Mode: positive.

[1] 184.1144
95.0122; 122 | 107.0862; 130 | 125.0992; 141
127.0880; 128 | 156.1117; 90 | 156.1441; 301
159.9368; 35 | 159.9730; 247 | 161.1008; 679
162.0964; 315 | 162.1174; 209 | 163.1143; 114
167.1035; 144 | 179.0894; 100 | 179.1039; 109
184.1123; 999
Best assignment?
Low-mass fragments fit 107.0862 C8H11+. Observed at 207 s.

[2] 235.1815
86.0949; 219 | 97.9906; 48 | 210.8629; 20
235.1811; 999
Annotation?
Ion formula probably C14H23N2O+. This scan alone may not settle the call. Observed at 209 s.

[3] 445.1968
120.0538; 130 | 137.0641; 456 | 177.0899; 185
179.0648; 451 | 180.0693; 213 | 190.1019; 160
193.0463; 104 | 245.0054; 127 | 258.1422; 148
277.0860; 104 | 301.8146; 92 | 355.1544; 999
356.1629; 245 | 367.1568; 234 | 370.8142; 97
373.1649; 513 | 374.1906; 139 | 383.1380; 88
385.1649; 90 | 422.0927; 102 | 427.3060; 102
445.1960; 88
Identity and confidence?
Ion formula probably C23H29N2O7+. This scan alone may not settle the call. Observed at 219 s.
Peak assignments: 177.0899 = C11H13O2+; 179.0648 = C5H11N2O5+; 193.0463 = C5H9N2O6+; 355.1544 = C21H23O5+; 356.1629 = C21H24O5+•; 373.1649 = C21H25O6+; 385.1649 = C22H25O6+; 445.1960 = precursor

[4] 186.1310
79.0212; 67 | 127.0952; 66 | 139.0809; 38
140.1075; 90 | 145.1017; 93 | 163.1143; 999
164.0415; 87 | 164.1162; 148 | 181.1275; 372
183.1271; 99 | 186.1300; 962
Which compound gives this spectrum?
Not annotated. Observed at 225 s.

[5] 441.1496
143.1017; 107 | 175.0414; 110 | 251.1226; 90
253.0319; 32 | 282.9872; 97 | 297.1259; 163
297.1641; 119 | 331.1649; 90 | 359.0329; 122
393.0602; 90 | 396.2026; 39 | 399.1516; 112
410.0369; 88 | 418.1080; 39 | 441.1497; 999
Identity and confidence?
Ion formula probably C22H26NaO8+. This scan alone may not settle the call. Observed at 227 s.

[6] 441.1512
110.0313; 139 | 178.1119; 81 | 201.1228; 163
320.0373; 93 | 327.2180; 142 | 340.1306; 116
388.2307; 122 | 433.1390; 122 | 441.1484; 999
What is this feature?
Ion formula probably C22H26NaO8+. This scan alone may not settle the call. Observed at 228 s.

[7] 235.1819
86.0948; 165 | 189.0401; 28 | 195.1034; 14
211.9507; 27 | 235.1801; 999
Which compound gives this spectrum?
Ion formula probably C14H23N2O+. This scan alone may not settle the call. Observed at 229 s.

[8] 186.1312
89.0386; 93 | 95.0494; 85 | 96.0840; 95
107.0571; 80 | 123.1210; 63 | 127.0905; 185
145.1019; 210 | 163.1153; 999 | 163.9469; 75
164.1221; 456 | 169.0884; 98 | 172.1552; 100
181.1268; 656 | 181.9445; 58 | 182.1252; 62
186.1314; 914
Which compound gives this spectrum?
Unassigned. Observed at 235 s.

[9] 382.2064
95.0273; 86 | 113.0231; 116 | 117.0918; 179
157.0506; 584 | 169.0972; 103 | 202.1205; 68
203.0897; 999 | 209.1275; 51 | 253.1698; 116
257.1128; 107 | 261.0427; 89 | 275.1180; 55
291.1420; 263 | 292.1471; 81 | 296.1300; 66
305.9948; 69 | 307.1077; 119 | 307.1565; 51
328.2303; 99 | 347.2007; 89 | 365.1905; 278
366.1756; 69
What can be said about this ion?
C16H32NO9+; most likely C16H28O9 as [M+NH4]+. No structure assigned. This scan alone may not settle the call. Observed at 242 s.
Peak assignments: 113.0231 = C5H5O3+; 117.0918 = C6H13O2+; 157.0506 = C7H9O4+; 203.0897 = C9H15O5+; 291.1420 = C13H23O7+; 366.1756 = C15H28NO9+

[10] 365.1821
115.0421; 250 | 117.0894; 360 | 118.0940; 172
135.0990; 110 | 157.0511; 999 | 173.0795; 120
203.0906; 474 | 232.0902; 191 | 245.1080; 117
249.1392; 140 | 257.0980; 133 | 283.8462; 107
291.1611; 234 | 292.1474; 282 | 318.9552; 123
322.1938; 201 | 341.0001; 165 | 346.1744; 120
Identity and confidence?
Ion formula probably C16H29O9+. This scan alone may not settle the call. Much of the strong signal is not assigned to this ion. Observed at 242 s.

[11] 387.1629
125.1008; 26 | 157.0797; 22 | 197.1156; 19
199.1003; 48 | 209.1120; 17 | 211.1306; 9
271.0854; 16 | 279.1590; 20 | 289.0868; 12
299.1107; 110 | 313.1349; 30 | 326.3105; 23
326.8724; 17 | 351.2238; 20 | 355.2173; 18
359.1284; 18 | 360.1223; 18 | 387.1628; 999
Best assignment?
Composition C16H28NaO9+; not identified further. This scan alone may not settle the call. Observed at 243 s.

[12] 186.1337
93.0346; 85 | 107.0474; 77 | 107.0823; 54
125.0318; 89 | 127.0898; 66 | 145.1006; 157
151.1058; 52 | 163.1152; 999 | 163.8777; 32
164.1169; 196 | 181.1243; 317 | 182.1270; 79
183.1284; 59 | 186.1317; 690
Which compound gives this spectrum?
Unassigned. Observed at 244 s.

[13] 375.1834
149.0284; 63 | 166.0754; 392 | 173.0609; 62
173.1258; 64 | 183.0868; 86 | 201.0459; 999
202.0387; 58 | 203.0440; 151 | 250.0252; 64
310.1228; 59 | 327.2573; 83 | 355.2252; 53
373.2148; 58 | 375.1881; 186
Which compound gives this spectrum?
Likely Hydroxyzine, OCCOCCN1CCN(C(c2ccccc2)c2ccc(Cl)cc2)CC1 (C21H27ClN2O2, [M+H]+). Class: Benzene and substituted derivatives. This scan alone may not settle the call. Observed at 248 s.
Chance of each structure for C21H27ClN2O2 [M+H]+: Hydroxyzine, OCCOCCN1CCN(C(c2ccccc2)c2ccc(Cl)cc2)CC1, p=0.79; other, p=0.21

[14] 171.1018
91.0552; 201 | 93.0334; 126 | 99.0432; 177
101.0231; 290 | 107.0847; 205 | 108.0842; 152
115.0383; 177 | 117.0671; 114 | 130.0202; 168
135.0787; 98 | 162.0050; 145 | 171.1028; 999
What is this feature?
Ion formula probably C9H15O3+. Observed at 248 s.
Peak assignments: 91.0552 = C7H7+; 93.0334 = C6H5O+; 99.0432 = C5H7O2+; 101.0231 = C4H5O3+; 107.0847 = C8H11+; 115.0383 = C5H7O3+; 171.1028 = precursor
Chance of each structure for C9H14O3 [M+H]+: isoboonein, CC1C(O)CC2CC(=O)OCC21, p=0.09; Boonein, CC1C(O)CC2CCOC(=O)C21, p=0.04; other, p=0.87

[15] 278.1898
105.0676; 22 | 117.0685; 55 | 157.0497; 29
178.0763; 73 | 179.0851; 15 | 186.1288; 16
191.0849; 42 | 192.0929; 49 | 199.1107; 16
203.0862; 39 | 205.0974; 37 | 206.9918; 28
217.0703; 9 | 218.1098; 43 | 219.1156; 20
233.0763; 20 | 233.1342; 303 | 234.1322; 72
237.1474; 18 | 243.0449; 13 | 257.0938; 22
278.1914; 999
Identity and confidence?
Composition C20H24N+; not identified further. This scan alone may not settle the call. Observed at 249 s.

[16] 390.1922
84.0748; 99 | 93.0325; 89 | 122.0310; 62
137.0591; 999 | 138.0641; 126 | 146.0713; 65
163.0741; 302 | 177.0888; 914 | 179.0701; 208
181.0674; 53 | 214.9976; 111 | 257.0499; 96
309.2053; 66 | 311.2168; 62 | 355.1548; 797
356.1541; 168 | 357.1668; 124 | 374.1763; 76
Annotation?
[M+NH4]+ of C21H24O6; a weak lead is Tetrahydrocurcumin, COc1cc(CCC(=O)CC(=O)CCc2ccc(O)c(OC)c2)ccc1O or something close to it. This scan alone may not settle the call. Observed at 254 s.
Peak assignments: 93.0325 = C6H5O+; 137.0591 = C8H9O2+; 163.0741 = C10H11O2+; 179.0701 = C10H11O3+; 355.1548 = C21H23O5+
Chance of each structure for C21H24O6 [M+NH4]+: Tetrahydrocurcumin, COc1cc(CCC(=O)CC(=O)CCc2ccc(O)c(OC)c2)ccc1O, p=0.31; COc1ccc(CCC(=O)CC(=O)CCc2ccc(O)c(OC)c2)cc1O, p=0.16; COc1cc(CCC(=O)CC(=O)CCc2ccc(O)c(CO)c2)ccc1O, p=0.06; COc1cc(CCC(=O)CC(=O)CCc2ccc(CO)c(O)c2)ccc1O, p=0.04; other, p=0.43

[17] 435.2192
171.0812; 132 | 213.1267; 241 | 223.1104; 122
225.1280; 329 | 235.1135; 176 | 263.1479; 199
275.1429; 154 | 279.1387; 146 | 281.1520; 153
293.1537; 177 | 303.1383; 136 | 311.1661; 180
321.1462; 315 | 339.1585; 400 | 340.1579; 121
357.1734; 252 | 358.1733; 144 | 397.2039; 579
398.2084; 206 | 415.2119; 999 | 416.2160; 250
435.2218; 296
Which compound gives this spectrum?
[M+H]+ of C24H31FO6; best candidate, uncertain: Triamcinolone acetonide, CC1(C)OC2CC3C4CCC5=CC(=O)C=CC5(C)C4(F)C(O)CC3(C)C2(C(=O)CO)O1. Observed at 258 s.
Peak assignments: 223.1104 = C16H15O+; 235.1135 = C14H16FO2+; 263.1479 = C12H23O6+; 275.1429 = C17H20FO2+; 279.1387 = C16H20FO3+; 281.1520 = C19H21O2+; 293.1537 = C17H22FO3+; 321.1462 = C21H21O3+; 397.2039 = C21H30FO6+; 415.2119 = C24H31O6+; 435.2218 = precursor
Chance of each structure for C24H31FO6 [M+H]+: Triamcinolone acetonide, CC1(C)OC2CC3C4CCC5=CC(=O)C=CC5(C)C4(F)C(O)CC3(C)C2(C(=O)CO)O1, p=0.70; other, p=0.30

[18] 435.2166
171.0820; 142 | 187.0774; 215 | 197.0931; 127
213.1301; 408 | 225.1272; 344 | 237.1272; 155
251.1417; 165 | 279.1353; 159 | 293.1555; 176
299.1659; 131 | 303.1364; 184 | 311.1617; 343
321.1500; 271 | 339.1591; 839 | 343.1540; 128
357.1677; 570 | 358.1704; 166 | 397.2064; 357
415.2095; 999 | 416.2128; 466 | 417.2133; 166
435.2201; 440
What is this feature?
[M+H]+ of C24H31FO6; best candidate, uncertain: Triamcinolone acetonide, CC1(C)OC2CC3C4CCC5=CC(=O)C=CC5(C)C4(F)C(O)CC3(C)C2(C(=O)CO)O1. Observed at 258 s.
Peak assignments: 171.0820 = C9H12FO2+; 187.0774 = C9H12FO3+; 251.1417 = C18H19O+; 293.1555 = C17H22FO3+; 311.1617 = C20H23O3+; 415.2095 = C24H31O6+; 435.2201 = precursor
Chance of each structure for C24H31FO6 [M+H]+: Triamcinolone acetonide, CC1(C)OC2CC3C4CCC5=CC(=O)C=CC5(C)C4(F)C(O)CC3(C)C2(C(=O)CO)O1, p=0.69; other, p=0.31

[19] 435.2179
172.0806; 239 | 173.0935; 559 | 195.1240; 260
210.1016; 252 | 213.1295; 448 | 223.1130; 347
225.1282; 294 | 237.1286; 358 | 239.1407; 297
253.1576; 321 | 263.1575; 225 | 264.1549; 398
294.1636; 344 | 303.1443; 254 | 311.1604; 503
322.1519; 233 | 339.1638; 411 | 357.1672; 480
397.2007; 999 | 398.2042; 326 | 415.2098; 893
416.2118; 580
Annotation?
[M+H]+ of C24H31FO6; a weak lead is Triamcinolone acetonide, CC1(C)OC2CC3C4CCC5=CC(=O)C=CC5(C)C4(F)C(O)CC3(C)C2(C(=O)CO)O1 or something close to it. Observed at 259 s.

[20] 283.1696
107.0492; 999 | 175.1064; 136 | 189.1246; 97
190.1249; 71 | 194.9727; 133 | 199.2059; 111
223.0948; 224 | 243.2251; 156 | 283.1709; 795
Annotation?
Ion formula probably C19H23O2+. Observed at 267 s.
Peak assignments: 107.0492 = C7H7O+; 283.1709 = precursor

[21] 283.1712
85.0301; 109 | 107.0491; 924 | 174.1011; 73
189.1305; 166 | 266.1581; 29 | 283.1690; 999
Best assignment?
Composition C19H23O2+; not identified further. This scan alone may not settle the call. Observed at 268 s.
Peak assignments: 107.0491 = C7H7O+; 283.1690 = precursor
Chance of each structure for C19H22O2 [M+H]+: 1-(4-hydroxyphenyl)-7-phenylheptan-3-one, O=C(CCCCc1ccccc1)CCc1ccc(O)cc1, p=0.14; other, p=0.86

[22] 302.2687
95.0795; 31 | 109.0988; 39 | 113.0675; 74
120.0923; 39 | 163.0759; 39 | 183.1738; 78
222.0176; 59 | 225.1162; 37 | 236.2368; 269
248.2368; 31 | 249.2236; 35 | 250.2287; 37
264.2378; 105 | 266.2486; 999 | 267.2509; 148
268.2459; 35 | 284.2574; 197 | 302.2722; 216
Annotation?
A weak lead: SPB 17:1;O3, C17H35NO3, [M+H]+. Observed at 279 s.
Peak assignments: 183.1738 = C12H23O+; 236.2368 = C16H30N+; 266.2486 = C17H32NO+; 284.2574 = C17H34NO2+; 302.2722 = precursor

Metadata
Organism: Homo sapiens
Instrument: maXis
Preparation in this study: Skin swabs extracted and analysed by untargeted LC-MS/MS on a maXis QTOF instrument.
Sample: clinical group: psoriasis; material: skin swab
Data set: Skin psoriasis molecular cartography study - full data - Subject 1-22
Keywords: Skin, Psoriasis
